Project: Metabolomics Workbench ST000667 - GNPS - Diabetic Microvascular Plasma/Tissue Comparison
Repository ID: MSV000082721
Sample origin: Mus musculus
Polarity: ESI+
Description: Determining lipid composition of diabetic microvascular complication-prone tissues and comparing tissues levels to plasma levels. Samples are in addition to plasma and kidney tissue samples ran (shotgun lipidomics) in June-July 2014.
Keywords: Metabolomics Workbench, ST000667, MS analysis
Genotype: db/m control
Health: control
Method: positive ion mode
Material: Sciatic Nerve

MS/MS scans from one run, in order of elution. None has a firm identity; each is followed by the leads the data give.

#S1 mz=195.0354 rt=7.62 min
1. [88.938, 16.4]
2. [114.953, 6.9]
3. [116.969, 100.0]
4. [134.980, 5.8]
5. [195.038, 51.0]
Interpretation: Likely inorganic or metal-containing ion. Confidence 0.80.

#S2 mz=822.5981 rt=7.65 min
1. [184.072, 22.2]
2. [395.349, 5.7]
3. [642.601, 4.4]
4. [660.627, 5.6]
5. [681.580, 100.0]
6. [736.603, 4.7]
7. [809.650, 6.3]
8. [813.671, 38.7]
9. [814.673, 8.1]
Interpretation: Composition C47H85NO8P+; not identified further.

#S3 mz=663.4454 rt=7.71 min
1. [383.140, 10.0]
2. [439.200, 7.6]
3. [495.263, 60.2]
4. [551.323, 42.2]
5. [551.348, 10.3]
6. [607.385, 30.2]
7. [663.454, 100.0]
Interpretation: Ion formula probably C42H64O4P+. This scan alone may not settle the call.

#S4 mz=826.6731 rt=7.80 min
1. [264.268, 17.5] (C18H34N+)
2. [616.599, 12.2] (C41H78NO2+)
3. [628.599, 50.2]
4. [630.615, 8.2] (C42H80NO2+)
5. [646.610, 65.7] (C42H80NO3+)
6. [664.621, 7.6] (C42H82NO4+)
7. [808.660, 100.0]
8. [826.671, 26.4] (C48H92NO9+ precursor)
Interpretation: Composition C48H92NO9+; not identified further. Confidence 1.00.

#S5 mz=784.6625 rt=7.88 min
1. [264.268, 25.8] (C18H34N+)
2. [282.279, 4.0] (C18H36NO+)
3. [586.589, 20.8] (C40H76NO+)
4. [604.599, 59.6] (C44H76+•)
5. [622.610, 9.1]
6. [766.650, 100.0]
7. [784.660, 29.6] (C46H90NO8+ precursor)
Interpretation: Composition C46H90NO8+; not identified further. Likely class: Sphingolipids. Confidence 1.00.

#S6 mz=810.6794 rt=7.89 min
1. [264.269, 19.6] (C18H34N+)
2. [282.280, 5.5] (C18H36NO+)
3. [600.606, 5.6] (C41H78NO+)
4. [612.605, 29.3]
5. [614.621, 6.0] (C42H80NO+)
6. [630.615, 67.6] (C42H80NO2+)
7. [648.627, 13.1] (C42H82NO3+)
8. [792.666, 100.0]
9. [810.677, 19.8] (C48H92NO8+ precursor)
Interpretation: Composition C48H92NO8+; not identified further. Likely class: Sphingolipids. Confidence 1.00.

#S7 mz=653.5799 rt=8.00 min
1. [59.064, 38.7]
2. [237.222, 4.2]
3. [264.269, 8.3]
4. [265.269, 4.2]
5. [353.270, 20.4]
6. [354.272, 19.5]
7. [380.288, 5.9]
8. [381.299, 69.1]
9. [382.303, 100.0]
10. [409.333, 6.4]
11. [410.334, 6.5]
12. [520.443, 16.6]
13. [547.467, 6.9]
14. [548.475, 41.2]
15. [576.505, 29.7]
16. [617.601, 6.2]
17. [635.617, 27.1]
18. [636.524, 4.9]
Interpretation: Composition C39H77N2O5+; not identified further. This ion alone may not settle the call.

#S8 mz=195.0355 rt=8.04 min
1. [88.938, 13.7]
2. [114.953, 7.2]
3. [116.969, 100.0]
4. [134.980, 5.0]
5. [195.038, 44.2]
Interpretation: Likely inorganic or metal-containing ion. Confidence 0.80.

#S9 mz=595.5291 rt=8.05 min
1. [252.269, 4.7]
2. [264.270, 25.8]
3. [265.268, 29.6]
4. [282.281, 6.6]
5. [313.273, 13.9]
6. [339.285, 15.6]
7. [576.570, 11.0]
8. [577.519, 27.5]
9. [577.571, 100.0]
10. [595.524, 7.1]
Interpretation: Ion formula probably C37H71O5+. Much of the strong signal is not assigned to this ion.

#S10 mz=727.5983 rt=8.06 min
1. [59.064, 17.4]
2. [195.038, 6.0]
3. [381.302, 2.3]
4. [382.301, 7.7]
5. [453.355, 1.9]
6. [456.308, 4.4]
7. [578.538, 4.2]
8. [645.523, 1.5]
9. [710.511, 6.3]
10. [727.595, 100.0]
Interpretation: Ion formula probably C45H79N2O5+. This ion alone may not settle the call.

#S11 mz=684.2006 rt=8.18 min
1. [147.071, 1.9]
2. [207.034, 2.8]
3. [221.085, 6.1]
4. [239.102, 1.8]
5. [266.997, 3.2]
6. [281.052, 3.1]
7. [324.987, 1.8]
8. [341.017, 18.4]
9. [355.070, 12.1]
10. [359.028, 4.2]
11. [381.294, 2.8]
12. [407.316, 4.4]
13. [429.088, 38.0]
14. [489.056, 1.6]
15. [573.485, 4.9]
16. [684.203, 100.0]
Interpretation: Likely siloxane background ion. Confidence 0.95.

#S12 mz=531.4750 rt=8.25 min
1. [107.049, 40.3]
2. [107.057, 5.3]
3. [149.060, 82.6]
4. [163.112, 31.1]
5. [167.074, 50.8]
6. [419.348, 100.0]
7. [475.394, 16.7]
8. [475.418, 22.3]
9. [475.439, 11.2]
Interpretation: Composition C35H63O3+; not identified further. This ion alone may not settle the call.

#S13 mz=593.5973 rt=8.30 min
1. [309.325, 23.4] (C20H41N2+)
2. [310.311, 63.7] (C20H40NO+)
3. [327.337, 19.2] (C20H43N2O+)
4. [575.571, 3.5]
5. [593.597, 100.0] (C38H77N2O2+ precursor)
Interpretation: [M+H]+ of C38H76N2O2; probably CCCCCCCCCCCCCCCCCC(=O)NCCNC(=O)CCCCCCCCCCCCCCCCC or a near isomer. Likely class: Fatty Acyls. Confidence 0.75.
Chance of each structure for C38H76N2O2 [M+H]+: CCCCCCCCCCCCCCCCCC(=O)NCCNC(=O)CCCCCCCCCCCCCCCCC: 0.75 | none of these: 0.25

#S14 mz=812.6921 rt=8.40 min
1. [252.269, 4.6] (C17H34N+)
2. [264.269, 19.5] (C18H34N+)
3. [282.280, 6.4] (C18H36NO+)
4. [602.621, 6.7] (C41H80NO+)
5. [614.621, 30.7] (C42H80NO+)
6. [616.637, 7.4] (C42H82NO+)
7. [632.630, 68.0] (C46H80+•)
8. [650.643, 13.2] (C42H84NO3+)
9. [794.681, 100.0]
10. [812.692, 18.9] (C48H94NO8+ precursor)
Interpretation: Composition C48H94NO8+; not identified further. Likely class: Sphingolipids. Confidence 1.00.

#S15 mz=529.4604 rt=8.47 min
1. [57.072, 2.4]
2. [71.084, 1.6]
3. [147.044, 21.1] (C9H7O2+)
4. [165.054, 31.9] (C9H9O3+)
5. [203.108, 16.3] (C13H15O2+)
6. [221.116, 29.5]
7. [259.169, 27.5] (C17H23O2+)
8. [473.393, 26.1]
9. [529.461, 100.0] (C35H61O3+ precursor)
Interpretation: Tentatively CCCCCCCCCCCCCCCCCCOC(=O)C=Cc1cc(C(C)(C)C)c(O)c(C(C)(C)C)c1 or a related isomer (C35H60O3, [M+H]+). Confidence 0.67.
Chance of each structure for C35H60O3 [M+H]+: CCCCCCCCCCCCCCCCCCOC(=O)C=Cc1cc(C(C)(C)C)c(O)c(C(C)(C)C)c1: 0.67 | none of these: 0.33
